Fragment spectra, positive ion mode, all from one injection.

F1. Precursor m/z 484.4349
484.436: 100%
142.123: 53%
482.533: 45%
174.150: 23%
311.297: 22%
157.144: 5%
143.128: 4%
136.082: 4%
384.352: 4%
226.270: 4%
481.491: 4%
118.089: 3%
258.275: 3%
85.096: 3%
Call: Ion formula probably C29H58NO4+. A better scan would help confirm this. Confidence 0.78. Retention time: 772 s.
Peak assignments: 484.436: C29H58NO4+ (precursor); 384.352: C23H46NO3+ (loss of C6H12O); 311.297: C20H39O2+ (loss of C9H19NO2); 174.150: C9H20NO2+; 142.123: C8H16NO+

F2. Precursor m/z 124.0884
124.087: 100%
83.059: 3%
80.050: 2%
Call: Ion formula C6H10N3+; adduct and structure open. A better scan would help confirm this. Retention time: 773 s.

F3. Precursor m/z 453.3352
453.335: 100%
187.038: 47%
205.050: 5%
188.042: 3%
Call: Ion formula probably C28H46NaO3+. Confidence 0.58. Retention time: 773 s.
Candidates for C28H46O3 [M+Na]+, with the chance of each: Cc1c(O)cc2c(c1C=O)OC(C)(CCCC(C)CCCC(C)CCCC(C)C)CC2 (0.11); Cc1cc(O)c(C=O)c2c1OC(C)(CCCC(C)CCCC(C)CCCC(C)C)CC2 (0.10); CC(=O)c1c(O)ccc2c1OC(C)(CCCC(C)CCCC(C)CCCC(C)C)CC2 (0.06); CC(=O)c1cc2c(cc1O)OC(C)(CCCC(C)CCCC(C)CCCC(C)C)CC2 (0.04); other (0.69)
Peak assignments: 453.335: C28H46NaO3+ (precursor); 187.038: C9H8NaO3+

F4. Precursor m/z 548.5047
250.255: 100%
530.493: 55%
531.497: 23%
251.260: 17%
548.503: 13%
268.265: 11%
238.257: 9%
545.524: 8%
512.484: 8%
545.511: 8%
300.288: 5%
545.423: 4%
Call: Ion C35H66NO3+, likely [M+H]+ of C35H65NO3; structure open. Confidence 0.93. Retention time: 777 s.
Peak assignments: 548.503: C35H66NO3+ (precursor); 530.493: C35H64NO2+ (loss of H2O); 512.484: C35H62NO+ (loss of 2 H2O); 268.265: C17H34NO+; 250.255: C17H32N+; 238.257: C16H32N+

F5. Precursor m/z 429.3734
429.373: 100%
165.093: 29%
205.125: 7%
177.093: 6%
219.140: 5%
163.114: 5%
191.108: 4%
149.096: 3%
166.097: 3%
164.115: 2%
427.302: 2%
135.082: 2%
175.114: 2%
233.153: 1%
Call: Ion C29H49O2+, likely [M+H]+ of C29H48O2; structure open. Confidence 0.71. Retention time: 777 s.
Candidates for C29H48O2 [M+H]+, with the chance of each: C=C(C)CCCC(C)CCCC(C)CCCC1(C)CCc2c(C)c(O)c(C)c(C)c2O1 (0.30); C=C(C)C(CCC(C)CCCC(C)C)CCC1(C)CCc2c(C)c(O)c(C)c(C)c2O1 (0.03); other (0.67)
Peak assignments: 429.373: C29H49O2+ (precursor); 233.153: C15H21O2+ (loss of C14H28); 219.140: C14H19O2+; 205.125: C13H17O2+; 191.108: C12H15O2+; 177.093: C11H13O2+; 175.114: C12H15O+; 165.093: C10H13O2+; 163.114: C11H15O+; 149.096: C10H13O+; 135.082: C9H11O+

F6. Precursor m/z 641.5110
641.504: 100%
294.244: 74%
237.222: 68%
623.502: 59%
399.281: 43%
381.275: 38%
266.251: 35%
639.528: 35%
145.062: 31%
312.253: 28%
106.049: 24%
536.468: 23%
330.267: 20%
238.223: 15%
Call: Neutral losses: H2O to 623.502. Fragments with one fitting formula: 106.049 C3H8NO3+. Formula candidates: C36H69N2O7+ 0.44. Retention time: 777 s.

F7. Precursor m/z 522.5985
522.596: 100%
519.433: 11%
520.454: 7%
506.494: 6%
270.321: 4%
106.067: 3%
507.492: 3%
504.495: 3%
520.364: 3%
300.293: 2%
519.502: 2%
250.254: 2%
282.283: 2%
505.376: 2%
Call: Not annotated. Retention time: 779 s.

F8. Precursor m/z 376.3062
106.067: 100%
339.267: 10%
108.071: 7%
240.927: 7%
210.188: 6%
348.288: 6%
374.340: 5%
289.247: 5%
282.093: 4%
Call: Formula candidates: C20H42NO5+ 0.34. Retention time: 782 s.

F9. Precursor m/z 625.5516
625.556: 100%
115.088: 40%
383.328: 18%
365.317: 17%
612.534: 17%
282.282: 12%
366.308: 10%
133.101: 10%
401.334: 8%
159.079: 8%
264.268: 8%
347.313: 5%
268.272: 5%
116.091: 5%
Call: Likely NAOrn 15:0/17:0, CCCCCCCCCCCCCCC(=O)OC(CCCCCCCC)CCCCCCCC(=O)NC(CCCN)C(=O)O or a close isomer (C37H72N2O5, [M+H]+). Likely class: Carboxylic acids and derivatives. Confidence 0.76. Retention time: 783 s.
Candidates for C37H72N2O5 [M+H]+, with the chance of each: Ornithine-containing lipid, CC(C)CCCCCCCCCCCC(=O)OC(CCCCCCCCCCCC(C)C)CC(=O)NC(CCCN)C(=O)O (0.20); NAOrn 15:0/17:0, CCCCCCCCCCCCCCC(=O)OC(CCCCCCCC)CCCCCCCC(=O)NC(CCCN)C(=O)O (0.15); 5-amino-2-(7-icosanoyloxydodecanoylamino)pentanoic acid, CCCCCCCCCCCCCCCCCCCC(=O)OC(CCCCC)CCCCCC(=O)NC(CCCN)C(=O)O (0.05); CCCCCCCCCCCCCCCC(=O)OC(CCCCCCCC)CCCCCCC(=O)NC(CCCN)C(=O)O (0.05); 5-amino-2-(9-decanoyloxydocosanoylamino)pentanoic acid, CCCCCCCCCCCCCC(CCCCCCCC(=O)NC(CCCN)C(=O)O)OC(=O)CCCCCCCCC (0.03); other (0.52)
Peak assignments: 625.556: C37H73N2O5+ (precursor); 401.334: C23H45O5+; 383.328: C22H43N2O3+; 365.317: C22H41N2O2+; 282.282: C18H36NO+; 264.268: C18H34N+; 159.079: C6H11N2O3+; 133.101: C10H13+; 115.088: C5H11N2O+

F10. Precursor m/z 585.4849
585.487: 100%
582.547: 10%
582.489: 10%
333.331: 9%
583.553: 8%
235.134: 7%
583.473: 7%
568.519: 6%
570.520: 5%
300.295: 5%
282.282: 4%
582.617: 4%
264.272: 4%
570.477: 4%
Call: Ion formula probably C38H65O4+. A better scan would help confirm this. Retention time: 784 s.

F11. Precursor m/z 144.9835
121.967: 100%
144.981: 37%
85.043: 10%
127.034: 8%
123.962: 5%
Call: Reads as inorganic or metal-containing ion. Confidence 0.80. Retention time: 785 s.

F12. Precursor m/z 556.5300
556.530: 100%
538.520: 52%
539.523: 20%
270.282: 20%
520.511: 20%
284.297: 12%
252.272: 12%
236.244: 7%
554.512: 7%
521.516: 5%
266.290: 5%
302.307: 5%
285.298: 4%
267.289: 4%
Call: Likely the lipid Cer 34:0;O3 (C34H69NO4, [M+H]+). Confidence 0.78. Retention time: 786 s.
Peak assignments: 556.530: C34H70NO4+ (precursor); 538.520: C34H68NO3+ (loss of H2O); 520.511: C34H66NO2+ (loss of 2 H2O); 302.307: C18H40NO2+; 284.297: C18H38NO+; 270.282: C17H36NO+; 252.272: C17H34N+

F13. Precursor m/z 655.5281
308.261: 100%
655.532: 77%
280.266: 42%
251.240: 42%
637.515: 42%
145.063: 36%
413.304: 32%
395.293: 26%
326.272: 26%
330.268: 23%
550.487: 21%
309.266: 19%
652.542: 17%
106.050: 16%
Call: Ion C37H71N2O7+, likely [M+H]+ of C37H70N2O7; structure open. Confidence 0.98. Retention time: 789 s.
Candidates for C37H70N2O7 [M+H]+, with the chance of each: CC(C)CCCCCCCCCCCC(=O)OC(CCCCCCCCCCCC(C)C)CC(=O)NCC(=O)NC(CO)C(=O)O (0.30); NAGlySer 15:0/17:0, CCCCCCCCCCCCCCC(=O)OC(CCCCCCCC)CCCCCCCC(=O)NCC(=O)NC(CO)C(=O)O (0.05); other (0.65)
Peak assignments: 655.532: C37H71N2O7+ (precursor); 637.515: C37H69N2O6+ (loss of H2O); 550.487: C34H64NO4+ (loss of C3H7NO3); 413.304: C22H41N2O5+; 395.293: C22H39N2O4+; 330.268: C18H36NO4+; 326.272: C19H36NO3+; 308.261: C19H34NO2+; 280.266: C18H34NO+; 251.240: C17H31O+; 145.063: C5H9N2O3+; 106.050: C3H8NO3+

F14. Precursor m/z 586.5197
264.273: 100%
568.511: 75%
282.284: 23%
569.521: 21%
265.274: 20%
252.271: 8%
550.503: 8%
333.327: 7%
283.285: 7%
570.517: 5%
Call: A weak lead: Cer 38:5;O2, C38H67NO3, [M+H]+. Confidence 0.60. Retention time: 789 s.
Peak assignments: 568.511: C38H66NO2+ (loss of H2O); 550.503: C38H64NO+ (loss of 2 H2O); 282.284: C18H36NO+; 264.273: C18H34N+; 252.271: C17H34N+

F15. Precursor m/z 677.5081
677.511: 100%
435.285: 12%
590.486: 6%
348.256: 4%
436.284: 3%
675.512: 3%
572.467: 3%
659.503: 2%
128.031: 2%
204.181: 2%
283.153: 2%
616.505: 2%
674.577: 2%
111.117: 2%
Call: Ion C37H70N2NaO7+, likely [M+Na]+ of C37H70N2O7; structure open. Likely class: Carboxylic acids and derivatives. This ion alone may not settle the call. Confidence 0.83. Retention time: 791 s.
Peak assignments: 677.511: C37H70N2NaO7+ (precursor); 659.503: C37H68N2NaO6+ (loss of H2O); 435.285: C22H40N2NaO5+; 111.117: C8H15+

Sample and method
Species: Mus musculus
Acquired on: maXis
Preparation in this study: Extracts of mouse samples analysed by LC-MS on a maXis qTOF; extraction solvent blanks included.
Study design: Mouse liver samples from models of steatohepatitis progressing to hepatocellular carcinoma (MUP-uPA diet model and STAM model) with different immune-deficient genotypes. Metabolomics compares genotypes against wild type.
Model: MUP-uPA
Genotype: Cd8a knockout
Project: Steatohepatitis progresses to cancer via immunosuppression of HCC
